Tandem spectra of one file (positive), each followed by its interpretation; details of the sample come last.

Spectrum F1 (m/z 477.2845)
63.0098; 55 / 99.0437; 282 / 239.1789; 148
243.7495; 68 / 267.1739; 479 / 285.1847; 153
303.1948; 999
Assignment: Ion C27H41O7+, likely [M+H]+ of C27H40O7; structure open. Observed at 296 s.
Peak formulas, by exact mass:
- 99.0437 C5H7O2+
- 239.1789 C18H23+
- 267.1739 C19H23O+
- 285.1847 C19H25O2+
- 303.1948 C19H27O3+

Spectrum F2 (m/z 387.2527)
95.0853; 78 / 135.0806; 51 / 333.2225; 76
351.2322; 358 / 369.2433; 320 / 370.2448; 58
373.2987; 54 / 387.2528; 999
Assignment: [M+H]+ of C24H34O4; a weak lead is Bufalin, CC12CCC(O)CC1CCC1C2CCC2(C)C(c3ccc(=O)oc3)CCC12O or something close to it. Observed at 268 s.
Peak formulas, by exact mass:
- 95.0853 C7H11+
- 135.0806 C9H11O+
- 333.2225 C24H29O+ (loss of 3 H2O)
- 351.2322 C24H31O2+ (loss of 2 H2O)
- 369.2433 C24H33O3+ (loss of H2O)
- 387.2528 C24H35O4+ precursor
Possible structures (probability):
- Bufalin, CC12CCC(O)CC1CCC1C2CCC2(C)C(c3ccc(=O)oc3)CCC12O as [M+H]+ 0.38
- 12alpha-hydroxy-3-oxochola-4,6-dien-24-oate, CC(CCC(=O)O)C1CCC2C3C=CC4=CC(=O)CCC4(C)C3CC(O)C12C as [M+H]+ 0.14
- 3alpha,12alpha-Dihydroxy-6-oxo-5beta-chol-7-en-24-oic Acid, CC(CCC(=O)O)C1CCC2C3=CC(=O)C4CC(O)CCC4(C)C3CC(O)C21C as [M+H-H2O]+ 0.10
- none of these 0.38

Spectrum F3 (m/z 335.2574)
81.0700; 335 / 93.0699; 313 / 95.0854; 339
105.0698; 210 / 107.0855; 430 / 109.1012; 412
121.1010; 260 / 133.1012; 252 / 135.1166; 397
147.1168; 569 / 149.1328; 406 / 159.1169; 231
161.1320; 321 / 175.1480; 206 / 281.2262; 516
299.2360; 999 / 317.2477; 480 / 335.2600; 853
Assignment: [M+H]+ of C21H34O3; a weak lead is 11-Keto-pregnanediol, CC(O)C1CCC2C3CCC4CC(O)CCC4(C)C3C(=O)CC12C or something close to it. Observed at 297 s.
Peak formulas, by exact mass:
- 81.0700 C6H9+
- 93.0699 C7H9+
- 95.0854 C7H11+
- 105.0698 C8H9+
- 107.0855 C8H11+
- 109.1012 C8H13+
- 121.1010 C9H13+
- 133.1012 C10H13+
- 135.1166 C10H15+
- 147.1168 C11H15+
- 149.1328 C11H17+
- 159.1169 C12H15+
- 161.1320 C12H17+
- 175.1480 C13H19+
- 281.2262 C21H29+ (loss of 3 H2O)
- 299.2360 C21H31O+ (loss of 2 H2O)
- 317.2477 C21H33O2+ (loss of H2O)
- 335.2600 C21H35O3+ precursor
Possible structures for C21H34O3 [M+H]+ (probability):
- 11-Keto-pregnanediol, CC(O)C1CCC2C3CCC4CC(O)CCC4(C)C3C(=O)CC12C 0.11
- none of these 0.89

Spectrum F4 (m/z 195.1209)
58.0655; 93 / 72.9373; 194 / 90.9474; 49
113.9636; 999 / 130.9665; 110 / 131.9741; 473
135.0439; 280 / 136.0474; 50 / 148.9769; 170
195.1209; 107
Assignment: The ion is C11H16NO2+. What was isolated is the M+1 isotope of that ion. Observed at 527 s.

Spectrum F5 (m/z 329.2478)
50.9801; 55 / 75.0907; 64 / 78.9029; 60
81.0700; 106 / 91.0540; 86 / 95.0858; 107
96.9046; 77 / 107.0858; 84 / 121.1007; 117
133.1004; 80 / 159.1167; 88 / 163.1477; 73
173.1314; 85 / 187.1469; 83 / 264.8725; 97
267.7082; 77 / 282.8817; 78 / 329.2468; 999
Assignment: Tentative composition C22H33O2+. Observed at 463 s.
Peak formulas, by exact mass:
- 81.0700 C6H9+
- 91.0540 C7H7+
- 95.0858 C7H11+
- 107.0858 C8H11+
- 121.1007 C9H13+
- 133.1004 C10H13+
- 159.1167 C12H15+
- 163.1477 C12H19+
- 329.2468 C22H33O2+ precursor

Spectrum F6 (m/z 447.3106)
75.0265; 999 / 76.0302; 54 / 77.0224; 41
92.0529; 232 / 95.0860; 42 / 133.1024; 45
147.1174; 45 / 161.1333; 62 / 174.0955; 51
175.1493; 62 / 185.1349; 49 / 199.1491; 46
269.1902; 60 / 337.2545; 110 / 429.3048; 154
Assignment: Tentative composition C27H44NO2S+. What was isolated is the M+1 isotope of that ion. Observed at 280 s.

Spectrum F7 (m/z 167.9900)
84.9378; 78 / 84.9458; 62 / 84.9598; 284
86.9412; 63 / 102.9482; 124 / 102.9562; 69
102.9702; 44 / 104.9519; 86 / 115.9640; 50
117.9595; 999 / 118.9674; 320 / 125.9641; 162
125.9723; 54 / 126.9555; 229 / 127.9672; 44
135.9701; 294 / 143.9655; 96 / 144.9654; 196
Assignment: Likely inorganic or metal-containing ion. Observed at 714 s.

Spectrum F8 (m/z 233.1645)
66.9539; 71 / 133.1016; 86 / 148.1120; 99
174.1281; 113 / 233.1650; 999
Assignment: Ion C14H21N2O+, likely [M+H]+ of C14H20N2O; structure open. Observed at 642 s.
Peak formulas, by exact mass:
- 133.1016 C10H13+
- 148.1120 C10H14N+ (loss of C4H7NO)
- 174.1281 C12H16N+ (loss of C2H5NO)
- 233.1650 C14H21N2O+ precursor

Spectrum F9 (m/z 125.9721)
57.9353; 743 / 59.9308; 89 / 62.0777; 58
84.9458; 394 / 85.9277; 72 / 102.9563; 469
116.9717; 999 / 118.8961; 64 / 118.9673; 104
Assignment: Likely inorganic or metal-containing ion. Observed at 589 s.

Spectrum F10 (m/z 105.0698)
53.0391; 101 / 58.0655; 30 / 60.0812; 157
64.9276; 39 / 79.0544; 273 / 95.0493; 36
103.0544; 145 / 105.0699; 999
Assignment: The ion is C8H9+. Observed at 351 s.

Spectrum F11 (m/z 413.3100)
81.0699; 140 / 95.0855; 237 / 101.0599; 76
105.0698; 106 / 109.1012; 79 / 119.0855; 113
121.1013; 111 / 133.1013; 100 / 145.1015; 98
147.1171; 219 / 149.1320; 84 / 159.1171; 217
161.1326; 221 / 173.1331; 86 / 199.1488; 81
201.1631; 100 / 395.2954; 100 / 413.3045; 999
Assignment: Fragments with one fitting formula: 173.1331 C13H17+, 161.1326 C12H17+, 159.1171 C12H15+, 149.1320 C11H17+, 147.1171 C11H15+, 145.1015 C11H13+, 133.1013 C10H13+, 121.1013 C9H13+, 119.0855 C9H11+, 109.1012 C8H13+, 105.0698 C8H9+, 101.0599 C5H9O2+, 95.0855 C7H11+, 81.0699 C6H9+. Observed at 287 s.

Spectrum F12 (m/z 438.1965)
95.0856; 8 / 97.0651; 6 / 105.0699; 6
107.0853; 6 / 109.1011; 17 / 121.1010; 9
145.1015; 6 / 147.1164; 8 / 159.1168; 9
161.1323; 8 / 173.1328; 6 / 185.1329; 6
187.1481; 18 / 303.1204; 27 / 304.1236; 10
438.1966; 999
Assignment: Fragments with one fitting formula: 173.1328 C13H17+, 161.1323 C12H17+, 159.1168 C12H15+, 147.1164 C11H15+, 145.1015 C11H13+, 121.1010 C9H13+, 109.1011 C8H13+, 107.0853 C8H11+, 105.0699 C8H9+, 97.0651 C6H9O+, 95.0856 C7H11+. Observed at 333 s.

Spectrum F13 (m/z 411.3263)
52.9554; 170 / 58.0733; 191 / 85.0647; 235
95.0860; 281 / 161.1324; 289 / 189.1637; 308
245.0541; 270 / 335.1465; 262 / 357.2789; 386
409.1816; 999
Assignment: Fragments with one fitting formula: 161.1324 C12H17+, 95.0860 C7H11+, 85.0647 C5H9O+. Observed at 343 s.

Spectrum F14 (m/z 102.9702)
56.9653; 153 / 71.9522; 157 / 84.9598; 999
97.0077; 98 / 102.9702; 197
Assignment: Likely inorganic or metal-containing ion. Observed at 750 s.

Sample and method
Species: Rattus norvegicus
Instrument: Q Exactive
Method: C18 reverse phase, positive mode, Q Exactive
Extract: 50% MeOH
Material: cecum
Setting: site MI
Study: CMI - SEED - Cecum Metabolomics
MassIVE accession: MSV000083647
